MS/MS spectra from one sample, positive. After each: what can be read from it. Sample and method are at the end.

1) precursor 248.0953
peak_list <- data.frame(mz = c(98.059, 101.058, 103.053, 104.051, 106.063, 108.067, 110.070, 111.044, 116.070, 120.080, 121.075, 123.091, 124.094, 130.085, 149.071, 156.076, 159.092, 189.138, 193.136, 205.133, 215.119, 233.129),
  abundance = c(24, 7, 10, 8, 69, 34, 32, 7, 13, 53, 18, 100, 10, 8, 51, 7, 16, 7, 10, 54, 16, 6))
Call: Best ion formula, uncertain: C10H18NO4S+. This ion alone may not settle the call. tR 2.0 min.

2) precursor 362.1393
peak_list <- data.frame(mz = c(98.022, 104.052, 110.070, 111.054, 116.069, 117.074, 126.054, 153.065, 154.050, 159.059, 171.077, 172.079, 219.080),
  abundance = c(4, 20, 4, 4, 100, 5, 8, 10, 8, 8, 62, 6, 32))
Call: [M+H]+ of C14H23N3O6S; a weak lead is Asp-Met-Pro, CSCCC(NC(=O)C(N)CC(=O)O)C(=O)N1CCCC1C(=O)O or something close to it. Class: Carboxylic acids and derivatives. tR 2.6 min.
Structure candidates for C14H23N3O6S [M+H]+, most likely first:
  Asp-Met-Pro, CSCCC(NC(=O)C(N)CC(=O)O)C(=O)N1CCCC1C(=O)O: 41%
  Met-Asp-Pro, CSCCC(N)C(=O)NC(CC(=O)O)C(=O)N1CCCC1C(=O)O: 4%
  none of these: 55%
Peaks:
  98.022 C4H4NO2+
  104.052 C4H10NS+
  116.069 C5H10NO2+
  126.054 C6H8NO2+
  153.065 C7H9N2O2+
  154.050 C7H8NO3+
  159.059 C6H11N2OS+
  171.077 C7H11N2O3+

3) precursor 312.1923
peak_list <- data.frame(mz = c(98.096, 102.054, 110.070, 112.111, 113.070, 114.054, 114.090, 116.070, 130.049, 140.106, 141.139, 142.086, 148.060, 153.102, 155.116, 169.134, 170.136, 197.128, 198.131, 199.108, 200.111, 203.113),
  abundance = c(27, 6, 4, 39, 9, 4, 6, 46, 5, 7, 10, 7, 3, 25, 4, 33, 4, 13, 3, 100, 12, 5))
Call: Small ions: 141.139 C8H17N2+, 116.070 C5H10NO2+, 112.111 C7H14N+, 102.054 C4H8NO2+, 98.096 C6H12N+. tR 2.6 min.

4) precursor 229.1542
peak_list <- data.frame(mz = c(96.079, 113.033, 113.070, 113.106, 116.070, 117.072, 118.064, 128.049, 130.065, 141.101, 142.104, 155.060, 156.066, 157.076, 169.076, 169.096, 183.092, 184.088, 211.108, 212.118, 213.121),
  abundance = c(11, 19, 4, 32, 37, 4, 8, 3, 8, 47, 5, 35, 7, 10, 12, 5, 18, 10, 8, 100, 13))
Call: Best ion formula, uncertain: C11H21N2O3+. A better scan would help confirm this. Much of the strong signal is not assigned to this ion. tR 2.2 min.

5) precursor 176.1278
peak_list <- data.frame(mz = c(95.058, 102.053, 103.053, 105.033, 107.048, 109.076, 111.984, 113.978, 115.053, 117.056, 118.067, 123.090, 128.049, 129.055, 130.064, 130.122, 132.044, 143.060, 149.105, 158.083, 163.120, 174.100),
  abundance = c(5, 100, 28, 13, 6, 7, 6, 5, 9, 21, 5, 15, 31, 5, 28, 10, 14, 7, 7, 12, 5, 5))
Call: Likely formula C8H17NO3 ([M+H]+, ion C8H18NO3+). Much of the strong signal is not assigned to this ion. tR 2.2 min.

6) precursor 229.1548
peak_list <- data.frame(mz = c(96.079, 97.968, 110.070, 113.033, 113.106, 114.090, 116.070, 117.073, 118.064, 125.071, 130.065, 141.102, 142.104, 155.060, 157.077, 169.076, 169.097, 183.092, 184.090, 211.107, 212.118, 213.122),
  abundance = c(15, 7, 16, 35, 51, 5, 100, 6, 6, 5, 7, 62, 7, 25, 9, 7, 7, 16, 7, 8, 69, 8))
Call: Best ion formula, uncertain: C11H21N2O3+. A better scan would help confirm this. tR 2.0 min.
Peaks:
  96.079 C6H10N+
  113.033 C4H5N2O2+
  113.106 C6H13N2+
  114.090 C6H12NO+
  116.070 C5H10NO2+
  118.064 C8H8N+
  125.071 C6H9N2O+
  130.065 C9H8N+ (C2H13NO3 lost)
  141.102 C7H13N2O+ (C4H8O2 lost)
  169.097 C8H13N2O2+ (C3H8O lost)

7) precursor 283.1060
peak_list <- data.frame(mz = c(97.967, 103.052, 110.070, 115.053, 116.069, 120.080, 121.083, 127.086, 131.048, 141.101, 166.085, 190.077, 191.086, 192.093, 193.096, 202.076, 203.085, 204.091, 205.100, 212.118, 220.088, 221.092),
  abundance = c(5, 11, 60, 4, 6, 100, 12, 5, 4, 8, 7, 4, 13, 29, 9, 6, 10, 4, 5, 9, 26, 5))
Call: [M+Na]+ of C14H16N2O3; probably cyclo(tyrosyl-prolyl), O=C1NC(Cc2ccc(O)cc2)C(=O)N2CCCC12 or a near isomer. Class: Carboxylic acids and derivatives. This ion alone may not settle the call. tR 1.8 min.
Peaks:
  116.069 C5H10NO2+
  120.080 C8H10N+
  127.086 C6H11N2O+
  166.085 C9H12NO2+

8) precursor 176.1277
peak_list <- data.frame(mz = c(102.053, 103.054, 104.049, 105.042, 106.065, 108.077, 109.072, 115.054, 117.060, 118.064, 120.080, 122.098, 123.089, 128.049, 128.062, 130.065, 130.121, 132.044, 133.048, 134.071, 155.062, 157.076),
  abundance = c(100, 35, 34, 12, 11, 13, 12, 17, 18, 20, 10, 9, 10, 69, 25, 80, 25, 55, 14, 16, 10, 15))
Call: Likely formula C8H17NO3 ([M+H]+, ion C8H18NO3+). Much of the strong signal is not assigned to this ion. tR 2.1 min.

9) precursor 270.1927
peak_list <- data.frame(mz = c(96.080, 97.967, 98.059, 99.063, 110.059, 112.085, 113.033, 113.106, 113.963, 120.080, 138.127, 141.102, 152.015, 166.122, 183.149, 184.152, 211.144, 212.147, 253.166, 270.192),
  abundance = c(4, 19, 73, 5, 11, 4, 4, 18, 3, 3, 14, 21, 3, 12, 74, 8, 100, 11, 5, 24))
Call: [M+H]+ of C12H23N5O2; a weak lead is cyclo(L-Leu-Arg), CC(C)CC1NC(=O)C(CCCNC(=N)N)NC1=O or something close to it. Class: Carboxylic acids and derivatives. A better scan would help confirm this. tR 1.8 min.
Structure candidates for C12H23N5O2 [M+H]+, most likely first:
  cyclo(L-Leu-Arg), CC(C)CC1NC(=O)C(CCCNC(=N)N)NC1=O: 50%
  CCC(C)C1NC(=O)C(CCCNC(=N)N)NC1=O (in silico): 4%
  none of these: 46%
Peaks:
  98.059 C5H8NO+
  110.059 C6H8NO+
  112.085 C5H10N3+
  113.033 C4H5N2O2+
  113.106 C6H13N2+
  138.127 C9H16N+
  141.102 C7H13N2O+
  166.122 C10H16NO+
  183.149 C10H19N2O+ (C2H5N3O lost)
  211.144 C11H19N2O2+ (CH5N3 lost)
  253.166 C12H21N4O2+ (NH3 lost)
  270.192 precursor

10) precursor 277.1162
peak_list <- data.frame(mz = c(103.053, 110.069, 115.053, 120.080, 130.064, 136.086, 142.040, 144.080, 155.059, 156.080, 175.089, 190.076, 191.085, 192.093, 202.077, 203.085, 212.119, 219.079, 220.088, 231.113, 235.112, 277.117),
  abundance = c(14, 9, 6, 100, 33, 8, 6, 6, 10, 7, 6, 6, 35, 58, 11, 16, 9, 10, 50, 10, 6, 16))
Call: Best ion formula, uncertain: C14H17N2O4+. A better scan would help confirm this. Much of the strong signal is not assigned to this ion. tR 2.5 min.

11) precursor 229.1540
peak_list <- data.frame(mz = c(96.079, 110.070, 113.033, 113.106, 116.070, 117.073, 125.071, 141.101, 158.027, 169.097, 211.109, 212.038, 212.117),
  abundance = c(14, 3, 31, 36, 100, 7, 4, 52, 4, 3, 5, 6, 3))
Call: Likely formula C11H20N2O3 ([M+H]+, ion C11H21N2O3+). Class: Carboxylic acids and derivatives. tR 2.3 min.
Peaks:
  96.079 C6H10N+
  113.033 C4H5N2O2+
  113.106 C6H13N2+
  116.070 C5H10NO2+
  141.101 C7H13N2O+ (C4H8O2 lost)

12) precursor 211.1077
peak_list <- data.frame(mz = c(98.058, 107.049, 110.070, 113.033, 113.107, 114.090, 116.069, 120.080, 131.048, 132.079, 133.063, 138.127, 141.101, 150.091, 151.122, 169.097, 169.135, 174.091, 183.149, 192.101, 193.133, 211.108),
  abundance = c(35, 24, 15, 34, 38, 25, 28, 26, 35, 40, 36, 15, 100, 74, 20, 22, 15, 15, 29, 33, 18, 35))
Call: Best ion formula, uncertain: C10H15N2O3+. A better scan would help confirm this. tR 2.0 min.
Peaks:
  98.058 C5H8NO+
  107.049 C7H7O+
  113.033 C4H5N2O2+ (C6H10O lost)
  113.107 C6H13N2+ (C4H2O3 lost)
  114.090 C6H12NO+ (C4H3NO2 lost)
  116.069 C5H10NO2+ (C5H5NO lost)
  120.080 C8H10N+ (C2H5NO3 lost)
  131.048 C9H7O+ (CH8N2O2 lost)
  132.079 C9H10N+ (CH5NO3 lost)
  133.063 C9H9O+ (CH6N2O2 lost)
  141.101 C7H13N2O+ (C3H2O2 lost)
  150.091 C9H12NO+ (CH3NO2 lost)
  169.097 C8H13N2O2+ (C2H2O lost)
  211.108 precursor

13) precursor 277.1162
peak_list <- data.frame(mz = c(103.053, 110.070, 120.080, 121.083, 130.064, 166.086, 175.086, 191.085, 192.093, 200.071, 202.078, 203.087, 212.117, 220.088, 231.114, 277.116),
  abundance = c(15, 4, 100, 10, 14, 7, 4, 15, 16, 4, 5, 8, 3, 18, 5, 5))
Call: Best ion formula, uncertain: C14H17N2O4+. A better scan would help confirm this. tR 2.4 min.
Peaks:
  103.053 C8H7+
  120.080 C8H10N+
  130.064 C9H8N+
  166.086 C9H12NO2+
  231.114 C13H15N2O2+ (CH2O2 lost)
  277.116 precursor

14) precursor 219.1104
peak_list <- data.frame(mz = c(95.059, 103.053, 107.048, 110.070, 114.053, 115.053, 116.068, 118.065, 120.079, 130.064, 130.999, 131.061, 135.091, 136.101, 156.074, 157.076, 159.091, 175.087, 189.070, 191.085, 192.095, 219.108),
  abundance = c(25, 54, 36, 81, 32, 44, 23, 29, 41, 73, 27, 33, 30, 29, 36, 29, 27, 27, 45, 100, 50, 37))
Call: Likely formula C12H14N2O2 ([M+H]+, ion C12H15N2O2+). A better scan would help confirm this. tR 2.4 min.
Peaks:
  95.059 C5H7N2+
  103.053 C8H7+
  107.048 C7H7O+
  114.053 C5H8NO2+
  115.053 C9H7+
  118.065 C8H8N+
  120.079 C8H10N+ (C4H5NO2 lost)
  130.064 C9H8N+ (C3H7NO2 lost)
  131.061 C8H7N2+ (C4H8O2 lost)
  135.091 C8H11N2+ (C4H4O2 lost)
  157.076 C10H9N2+ (C2H6O2 lost)
  159.091 C10H11N2+ (C2H4O2 lost)
  175.087 C10H11N2O+ (C2H4O lost)

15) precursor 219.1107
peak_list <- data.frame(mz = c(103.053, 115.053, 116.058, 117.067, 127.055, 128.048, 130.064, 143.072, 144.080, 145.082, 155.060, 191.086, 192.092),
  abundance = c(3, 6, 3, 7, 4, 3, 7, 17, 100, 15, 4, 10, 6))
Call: Best ion formula, uncertain: C12H15N2O2+. A better scan would help confirm this. tR 2.6 min.
Peaks:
  115.053 C9H7+
  117.067 C9H9+
  127.055 C10H7+ (C2H8N2O2 lost)
  130.064 C9H8N+ (C3H7NO2 lost)
  144.080 C10H10N+ (C2H5NO2 lost)
  155.060 C10H7N2+ (C2H8O2 lost)

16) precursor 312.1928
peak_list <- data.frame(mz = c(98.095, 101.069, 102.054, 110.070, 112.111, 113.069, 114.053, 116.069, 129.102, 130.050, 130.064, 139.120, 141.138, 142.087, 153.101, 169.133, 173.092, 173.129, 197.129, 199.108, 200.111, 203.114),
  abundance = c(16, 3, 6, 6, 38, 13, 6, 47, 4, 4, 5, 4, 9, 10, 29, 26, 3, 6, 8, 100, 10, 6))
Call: Likely formula C15H25N3O4 ([M+H]+, ion C15H26N3O4+). Class: Carboxylic acids and derivatives. tR 2.6 min.
Structure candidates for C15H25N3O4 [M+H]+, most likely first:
  CC(C)CC1NC(C)N(CC(=O)N2CCCC2C(=O)O)C1=O (in silico): 14%
  CC=C(NC(=O)C(N)CC(C)C)C(=O)N1CCCC1C(=O)O (in silico): 3%
  none of these: 83%
Peaks:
  98.095 C6H12N+
  102.054 C4H8NO2+
  110.070 C5H8N3+
  112.111 C7H14N+
  113.069 C5H9N2O+
  114.053 C5H8NO2+
  116.069 C5H10NO2+
  130.064 C9H8N+
  141.138 C8H17N2+
  142.087 C7H12NO2+
  153.101 C8H13N2O+
  169.133 C9H17N2O+
  173.129 C8H17N2O2+
  197.129 C10H17N2O2+
  199.108 C9H15N2O3+

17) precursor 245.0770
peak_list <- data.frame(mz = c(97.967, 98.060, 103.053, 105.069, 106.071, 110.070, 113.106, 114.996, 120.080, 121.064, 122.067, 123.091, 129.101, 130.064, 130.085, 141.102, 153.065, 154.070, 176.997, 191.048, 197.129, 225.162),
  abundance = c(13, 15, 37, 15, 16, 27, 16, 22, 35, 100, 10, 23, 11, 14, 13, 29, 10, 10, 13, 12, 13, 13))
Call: Small ions: 113.106 C6H13N2+. tR 2.2 min.

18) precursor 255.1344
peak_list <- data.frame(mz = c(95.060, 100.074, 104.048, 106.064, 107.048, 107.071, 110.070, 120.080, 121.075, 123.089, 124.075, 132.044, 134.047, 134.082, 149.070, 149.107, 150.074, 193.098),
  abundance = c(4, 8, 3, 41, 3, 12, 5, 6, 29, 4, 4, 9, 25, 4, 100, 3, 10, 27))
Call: No confident match or formula. tR 2.5 min.

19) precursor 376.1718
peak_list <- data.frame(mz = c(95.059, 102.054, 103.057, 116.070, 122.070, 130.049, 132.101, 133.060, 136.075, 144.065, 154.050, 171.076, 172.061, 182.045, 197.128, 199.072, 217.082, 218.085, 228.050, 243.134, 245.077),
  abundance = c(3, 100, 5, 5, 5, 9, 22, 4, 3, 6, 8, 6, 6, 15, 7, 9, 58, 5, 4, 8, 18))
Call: Likely formula C15H25N3O8 ([M+H]+, ion C15H26N3O8+). Class: Polypeptides. tR 2.2 min.
Structure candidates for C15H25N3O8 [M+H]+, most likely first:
  Asp-Glu-Ile, CCC(C)C(NC(=O)C(CCC(=O)O)NC(=O)C(N)CC(=O)O)C(=O)O: 7%
  Asp-Glu-Leu, CC(C)CC(NC(=O)C(CCC(=O)O)NC(=O)C(N)CC(=O)O)C(=O)O: 6%
  none of these: 87%
Peaks:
  102.054 C4H8NO2+
  116.070 C5H10NO2+
  122.070 C6H8N3+
  130.049 C5H8NO3+
  132.101 C6H14NO2+
  133.060 C4H9N2O3+
  144.065 C6H10NO3+
  154.050 C7H8NO3+
  171.076 C7H11N2O3+
  172.061 C7H10NO4+
  182.045 C8H8NO4+
  197.128 C10H17N2O2+
  199.072 C8H11N2O4+
  243.134 C11H19N2O4+

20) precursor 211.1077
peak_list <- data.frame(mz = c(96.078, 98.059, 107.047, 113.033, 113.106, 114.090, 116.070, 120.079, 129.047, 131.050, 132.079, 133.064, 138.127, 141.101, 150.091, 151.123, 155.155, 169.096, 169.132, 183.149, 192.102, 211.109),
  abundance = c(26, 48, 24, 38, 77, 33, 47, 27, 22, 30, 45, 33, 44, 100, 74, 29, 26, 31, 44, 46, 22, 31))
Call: Best ion formula, uncertain: C10H15N2O3+. A better scan would help confirm this. tR 2.0 min.
Peaks:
  98.059 C5H8NO+
  107.047 C7H7O+
  113.033 C4H5N2O2+ (C6H10O lost)
  113.106 C6H13N2+ (C4H2O3 lost)
  114.090 C6H12NO+ (C4H3NO2 lost)
  116.070 C5H10NO2+ (C5H5NO lost)
  120.079 C8H10N+ (C2H5NO3 lost)
  131.050 C9H7O+ (CH8N2O2 lost)
  132.079 C9H10N+ (CH5NO3 lost)
  133.064 C9H9O+ (CH6N2O2 lost)
  141.101 C7H13N2O+ (C3H2O2 lost)
  150.091 C9H12NO+ (CH3NO2 lost)
  169.096 C8H13N2O2+ (C2H2O lost)
  211.109 precursor

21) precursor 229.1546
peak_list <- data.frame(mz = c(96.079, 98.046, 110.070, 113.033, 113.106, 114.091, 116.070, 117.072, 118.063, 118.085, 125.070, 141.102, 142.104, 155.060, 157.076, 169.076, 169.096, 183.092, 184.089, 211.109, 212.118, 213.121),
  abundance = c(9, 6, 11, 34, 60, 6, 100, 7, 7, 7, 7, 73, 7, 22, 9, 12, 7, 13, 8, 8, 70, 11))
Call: Best ion formula, uncertain: C11H21N2O3+. A better scan would help confirm this. tR 2.1 min.
Peaks:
  96.079 C6H10N+
  113.033 C4H5N2O2+
  113.106 C6H13N2+
  114.091 C6H12NO+
  116.070 C5H10NO2+
  118.063 C8H8N+
  118.085 C5H12NO2+
  125.070 C6H9N2O+
  141.102 C7H13N2O+ (C4H8O2 lost)
  169.096 C8H13N2O2+ (C3H8O lost)

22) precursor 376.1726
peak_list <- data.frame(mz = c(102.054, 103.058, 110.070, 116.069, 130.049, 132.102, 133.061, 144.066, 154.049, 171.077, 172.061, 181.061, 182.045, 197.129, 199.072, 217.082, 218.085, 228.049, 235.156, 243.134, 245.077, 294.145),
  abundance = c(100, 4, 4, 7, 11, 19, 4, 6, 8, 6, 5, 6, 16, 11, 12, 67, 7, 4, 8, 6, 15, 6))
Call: Likely formula C15H25N3O8 ([M+H]+, ion C15H26N3O8+). Class: Polypeptides. tR 2.0 min.
Structure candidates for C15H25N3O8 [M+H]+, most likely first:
  Asp-Glu-Ile, CCC(C)C(NC(=O)C(CCC(=O)O)NC(=O)C(N)CC(=O)O)C(=O)O: 7%
  Asp-Glu-Leu, CC(C)CC(NC(=O)C(CCC(=O)O)NC(=O)C(N)CC(=O)O)C(=O)O: 6%
  none of these: 87%
Peaks:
  102.054 C4H8NO2+
  116.069 C5H10NO2+
  130.049 C5H8NO3+
  132.102 C6H14NO2+
  144.066 C6H10NO3+
  154.049 C7H8NO3+
  171.077 C7H11N2O3+
  172.061 C7H10NO4+
  181.061 C8H9N2O3+
  182.045 C8H8NO4+
  197.129 C10H17N2O2+
  217.082 C8H13N2O5+
  243.134 C11H19N2O4+
  294.145 C14H20N3O4+ (CH6O4 lost)

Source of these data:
Organism or sample type: Photorhabdus or Xenorhabdus
Instrument: impact
Study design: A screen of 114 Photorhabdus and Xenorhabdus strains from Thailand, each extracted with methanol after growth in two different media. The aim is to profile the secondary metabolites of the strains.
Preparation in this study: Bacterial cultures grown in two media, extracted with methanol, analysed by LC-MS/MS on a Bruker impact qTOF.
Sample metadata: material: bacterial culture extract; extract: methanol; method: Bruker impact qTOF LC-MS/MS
Title: PhotoXeno Thai screen
Keywords: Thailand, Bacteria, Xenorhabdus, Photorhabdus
